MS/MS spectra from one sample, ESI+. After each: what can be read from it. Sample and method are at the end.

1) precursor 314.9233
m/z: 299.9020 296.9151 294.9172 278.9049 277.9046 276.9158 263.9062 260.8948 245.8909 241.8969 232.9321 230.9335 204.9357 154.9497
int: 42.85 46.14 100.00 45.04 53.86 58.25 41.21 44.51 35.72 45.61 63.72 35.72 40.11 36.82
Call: Reads as inorganic or metal-containing ion. Estimated probability 0.65. Eluted at 1.5 min.

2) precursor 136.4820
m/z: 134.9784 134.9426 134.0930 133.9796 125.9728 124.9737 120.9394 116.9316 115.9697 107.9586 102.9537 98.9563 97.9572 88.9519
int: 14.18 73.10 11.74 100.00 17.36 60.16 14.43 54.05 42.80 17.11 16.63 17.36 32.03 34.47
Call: Reads as inorganic or metal-containing ion. Estimated probability 0.80. Eluted at 1.5 min.

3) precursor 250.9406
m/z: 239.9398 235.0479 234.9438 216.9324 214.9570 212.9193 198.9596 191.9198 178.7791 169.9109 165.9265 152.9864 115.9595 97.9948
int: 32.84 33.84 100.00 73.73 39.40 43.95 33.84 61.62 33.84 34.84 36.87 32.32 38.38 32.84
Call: Reads as inorganic or metal-containing ion. Estimated probability 0.65. Eluted at 1.5 min.

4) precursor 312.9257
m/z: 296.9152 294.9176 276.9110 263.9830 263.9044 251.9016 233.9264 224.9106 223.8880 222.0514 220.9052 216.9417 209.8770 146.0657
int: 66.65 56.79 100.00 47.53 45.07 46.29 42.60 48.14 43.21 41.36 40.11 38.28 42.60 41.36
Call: Reads as inorganic or metal-containing ion. Estimated probability 0.65. Eluted at 1.5 min.

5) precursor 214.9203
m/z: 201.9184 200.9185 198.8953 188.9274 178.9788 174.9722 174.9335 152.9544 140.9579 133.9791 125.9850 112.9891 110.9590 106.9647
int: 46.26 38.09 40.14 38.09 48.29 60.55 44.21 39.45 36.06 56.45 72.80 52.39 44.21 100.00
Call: Reads as inorganic or metal-containing ion. Estimated probability 0.65. Eluted at 1.5 min.

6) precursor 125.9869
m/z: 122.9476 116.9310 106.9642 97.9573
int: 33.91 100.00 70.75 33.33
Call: Reads as inorganic or metal-containing ion. Estimated probability 0.65. Eluted at 1.6 min.

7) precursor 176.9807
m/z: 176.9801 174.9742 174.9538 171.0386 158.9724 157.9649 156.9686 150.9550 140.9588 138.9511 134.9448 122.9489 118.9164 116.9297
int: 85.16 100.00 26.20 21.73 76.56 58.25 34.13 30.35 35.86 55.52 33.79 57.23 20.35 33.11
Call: Reads as inorganic or metal-containing ion. Estimated probability 0.80. Eluted at 1.7 min.

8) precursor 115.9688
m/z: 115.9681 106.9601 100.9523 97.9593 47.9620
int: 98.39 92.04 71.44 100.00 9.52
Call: Reads as inorganic or metal-containing ion. Estimated probability 0.65. Eluted at 1.8 min.

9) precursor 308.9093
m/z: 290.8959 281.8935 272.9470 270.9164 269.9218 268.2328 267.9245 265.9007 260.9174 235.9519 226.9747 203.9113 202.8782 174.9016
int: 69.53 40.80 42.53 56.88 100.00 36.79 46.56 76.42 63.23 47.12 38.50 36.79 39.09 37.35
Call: Reads as inorganic or metal-containing ion. Estimated probability 0.65. Eluted at 1.8 min.

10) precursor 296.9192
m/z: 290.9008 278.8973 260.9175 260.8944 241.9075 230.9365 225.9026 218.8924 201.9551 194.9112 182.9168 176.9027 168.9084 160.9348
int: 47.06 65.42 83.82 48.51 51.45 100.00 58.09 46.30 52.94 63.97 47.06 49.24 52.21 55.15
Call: Reads as inorganic or metal-containing ion. Estimated probability 0.65. Eluted at 1.8 min.

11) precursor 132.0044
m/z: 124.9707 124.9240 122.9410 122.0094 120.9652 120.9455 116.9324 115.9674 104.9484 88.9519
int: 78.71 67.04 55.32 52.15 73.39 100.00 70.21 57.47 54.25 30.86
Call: Reads as inorganic or metal-containing ion. Estimated probability 0.65. Eluted at 1.8 min.

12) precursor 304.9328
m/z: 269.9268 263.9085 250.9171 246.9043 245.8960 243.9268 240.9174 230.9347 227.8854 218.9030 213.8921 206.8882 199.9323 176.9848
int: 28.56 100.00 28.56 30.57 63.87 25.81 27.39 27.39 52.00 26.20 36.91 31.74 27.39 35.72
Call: Reads as inorganic or metal-containing ion. Estimated probability 0.65. Eluted at 1.8 min.

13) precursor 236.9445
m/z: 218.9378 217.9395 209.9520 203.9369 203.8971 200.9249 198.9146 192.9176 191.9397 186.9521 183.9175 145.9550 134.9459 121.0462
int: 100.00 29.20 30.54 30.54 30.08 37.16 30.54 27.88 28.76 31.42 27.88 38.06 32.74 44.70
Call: Reads as inorganic or metal-containing ion. Estimated probability 0.65. Eluted at 1.9 min.

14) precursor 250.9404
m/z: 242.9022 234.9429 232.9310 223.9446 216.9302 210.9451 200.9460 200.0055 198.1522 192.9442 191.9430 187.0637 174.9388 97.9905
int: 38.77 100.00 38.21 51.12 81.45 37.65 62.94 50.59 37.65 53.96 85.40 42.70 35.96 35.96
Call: Reads as inorganic or metal-containing ion. Estimated probability 0.65. Eluted at 1.9 min.

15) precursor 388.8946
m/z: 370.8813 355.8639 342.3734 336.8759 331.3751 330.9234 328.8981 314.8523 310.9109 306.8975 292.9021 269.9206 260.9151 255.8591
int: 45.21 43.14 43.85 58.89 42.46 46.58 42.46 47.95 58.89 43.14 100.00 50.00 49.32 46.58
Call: Reads as inorganic or metal-containing ion. Estimated probability 0.65. Eluted at 1.9 min.

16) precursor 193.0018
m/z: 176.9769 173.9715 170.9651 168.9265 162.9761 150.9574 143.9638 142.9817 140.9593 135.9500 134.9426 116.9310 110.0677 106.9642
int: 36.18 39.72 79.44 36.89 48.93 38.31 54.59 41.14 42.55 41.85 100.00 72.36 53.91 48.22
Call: Reads as inorganic or metal-containing ion. Estimated probability 0.65. Eluted at 2.0 min.

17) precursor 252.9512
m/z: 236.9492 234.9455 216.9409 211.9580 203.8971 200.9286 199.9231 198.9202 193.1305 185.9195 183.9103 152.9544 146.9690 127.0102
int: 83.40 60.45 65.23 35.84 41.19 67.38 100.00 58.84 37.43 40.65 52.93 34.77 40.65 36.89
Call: Reads as inorganic or metal-containing ion. Estimated probability 0.65. Eluted at 2.0 min.

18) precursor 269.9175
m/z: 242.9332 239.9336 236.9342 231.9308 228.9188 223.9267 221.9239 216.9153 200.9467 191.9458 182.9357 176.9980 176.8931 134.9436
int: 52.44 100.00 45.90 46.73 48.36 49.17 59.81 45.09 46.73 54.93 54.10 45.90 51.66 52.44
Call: Reads as inorganic or metal-containing ion. Estimated probability 0.65. Eluted at 2.1 min.

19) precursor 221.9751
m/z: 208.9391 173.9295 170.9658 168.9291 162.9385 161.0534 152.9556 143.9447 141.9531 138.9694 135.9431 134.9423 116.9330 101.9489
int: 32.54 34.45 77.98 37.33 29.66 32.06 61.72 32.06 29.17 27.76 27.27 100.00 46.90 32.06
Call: Reads as inorganic or metal-containing ion. Estimated probability 0.65. Eluted at 2.1 min.

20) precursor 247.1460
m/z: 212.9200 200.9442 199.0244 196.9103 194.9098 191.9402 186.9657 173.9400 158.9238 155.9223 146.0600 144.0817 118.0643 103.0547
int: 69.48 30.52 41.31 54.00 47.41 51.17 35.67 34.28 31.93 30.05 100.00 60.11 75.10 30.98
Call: Ion formula probably C14H19N2O2+. Much of the strong signal is not assigned to this ion. Eluted at 2.2 min.

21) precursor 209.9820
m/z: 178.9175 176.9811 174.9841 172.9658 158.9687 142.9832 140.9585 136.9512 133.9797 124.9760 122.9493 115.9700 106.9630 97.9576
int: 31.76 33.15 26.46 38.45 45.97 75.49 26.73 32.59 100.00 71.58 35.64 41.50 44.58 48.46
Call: Reads as inorganic or metal-containing ion. Estimated probability 0.65. Eluted at 2.3 min.

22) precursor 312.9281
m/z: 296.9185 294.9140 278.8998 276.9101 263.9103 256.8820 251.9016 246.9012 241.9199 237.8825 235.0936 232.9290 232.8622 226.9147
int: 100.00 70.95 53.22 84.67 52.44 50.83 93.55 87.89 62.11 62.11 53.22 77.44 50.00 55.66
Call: Reads as inorganic or metal-containing ion. Estimated probability 0.65. Eluted at 2.4 min.

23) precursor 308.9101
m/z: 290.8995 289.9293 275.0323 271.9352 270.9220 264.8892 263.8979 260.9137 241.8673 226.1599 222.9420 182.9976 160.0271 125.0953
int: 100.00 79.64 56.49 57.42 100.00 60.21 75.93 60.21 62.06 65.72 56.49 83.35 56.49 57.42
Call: Reads as inorganic or metal-containing ion. Estimated probability 0.65. Eluted at 2.4 min.

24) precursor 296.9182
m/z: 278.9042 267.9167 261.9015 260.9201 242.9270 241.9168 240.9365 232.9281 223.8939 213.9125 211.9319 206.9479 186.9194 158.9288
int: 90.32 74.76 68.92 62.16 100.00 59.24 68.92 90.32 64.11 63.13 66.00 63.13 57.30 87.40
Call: Reads as inorganic or metal-containing ion. Estimated probability 0.65. Eluted at 2.4 min.

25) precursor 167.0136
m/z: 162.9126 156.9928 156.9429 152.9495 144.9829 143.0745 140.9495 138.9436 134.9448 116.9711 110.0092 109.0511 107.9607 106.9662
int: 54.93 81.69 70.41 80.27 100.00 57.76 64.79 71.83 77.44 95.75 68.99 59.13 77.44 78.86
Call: Reads as inorganic or metal-containing ion. Estimated probability 0.65. Eluted at 2.4 min.

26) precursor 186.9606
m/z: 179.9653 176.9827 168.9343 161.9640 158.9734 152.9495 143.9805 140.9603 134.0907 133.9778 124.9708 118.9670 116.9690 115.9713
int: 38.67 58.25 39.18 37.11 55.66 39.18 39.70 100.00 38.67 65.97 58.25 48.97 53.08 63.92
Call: Reads as inorganic or metal-containing ion. Estimated probability 0.65. Eluted at 2.5 min.

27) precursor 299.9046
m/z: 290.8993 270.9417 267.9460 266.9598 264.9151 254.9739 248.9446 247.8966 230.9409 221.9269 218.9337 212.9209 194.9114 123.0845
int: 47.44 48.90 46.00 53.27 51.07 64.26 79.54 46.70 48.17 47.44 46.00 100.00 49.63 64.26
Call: Reads as inorganic or metal-containing ion. Estimated probability 0.65. Eluted at 2.5 min.

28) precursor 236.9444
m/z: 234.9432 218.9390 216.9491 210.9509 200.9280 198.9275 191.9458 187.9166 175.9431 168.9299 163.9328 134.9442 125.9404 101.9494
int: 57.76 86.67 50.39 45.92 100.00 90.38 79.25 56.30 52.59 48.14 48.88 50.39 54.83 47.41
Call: Reads as inorganic or metal-containing ion. Estimated probability 0.65. Eluted at 2.5 min.

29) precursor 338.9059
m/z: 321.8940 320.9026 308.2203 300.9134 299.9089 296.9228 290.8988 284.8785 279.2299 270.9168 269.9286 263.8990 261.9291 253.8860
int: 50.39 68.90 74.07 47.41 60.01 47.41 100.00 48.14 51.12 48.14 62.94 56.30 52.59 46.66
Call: Reads as inorganic or metal-containing ion. Estimated probability 0.65. Eluted at 2.6 min.

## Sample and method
Organism or sample type: Homo sapiens
MS platform: maXis
Preparation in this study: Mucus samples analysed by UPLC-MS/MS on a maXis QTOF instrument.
Run details: material: sinus mucus
Study: CF sinusitis samples
Tags: cystic fibrosis, sinusitis, sputum
Repository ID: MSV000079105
